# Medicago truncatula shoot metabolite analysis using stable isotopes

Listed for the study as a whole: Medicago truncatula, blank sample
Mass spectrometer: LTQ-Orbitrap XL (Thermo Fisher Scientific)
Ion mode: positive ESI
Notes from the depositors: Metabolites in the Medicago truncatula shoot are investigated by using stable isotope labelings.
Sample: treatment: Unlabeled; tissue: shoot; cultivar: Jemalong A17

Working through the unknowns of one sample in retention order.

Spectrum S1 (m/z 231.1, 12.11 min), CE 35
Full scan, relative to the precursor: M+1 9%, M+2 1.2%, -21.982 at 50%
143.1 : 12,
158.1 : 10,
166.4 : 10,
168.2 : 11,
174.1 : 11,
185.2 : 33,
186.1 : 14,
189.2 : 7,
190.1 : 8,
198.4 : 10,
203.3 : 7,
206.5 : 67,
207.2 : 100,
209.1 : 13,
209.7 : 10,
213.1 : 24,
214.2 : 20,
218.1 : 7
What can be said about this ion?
Tentative composition C8H16NaO6+. This spectrum alone may not be enough to confirm it.

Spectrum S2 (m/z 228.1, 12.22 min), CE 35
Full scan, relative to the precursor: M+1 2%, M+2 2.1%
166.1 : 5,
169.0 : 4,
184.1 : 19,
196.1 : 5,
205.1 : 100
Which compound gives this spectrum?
Reads as multiply charged ion. This ion alone may not settle the call. Confidence 0.90.

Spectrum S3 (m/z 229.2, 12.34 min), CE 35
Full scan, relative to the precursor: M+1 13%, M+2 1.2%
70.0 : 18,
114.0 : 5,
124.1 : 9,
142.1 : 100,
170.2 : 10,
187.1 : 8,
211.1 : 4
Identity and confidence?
Tentative composition C11H21N2O3+. This spectrum alone may not be enough to confirm it. Confidence 0.66.
Chance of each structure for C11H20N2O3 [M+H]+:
- Tmap, CC(C(=O)N1CCCC1C(=O)[O-])[N+](C)(C)C: 0.44
- not listed: 0.56
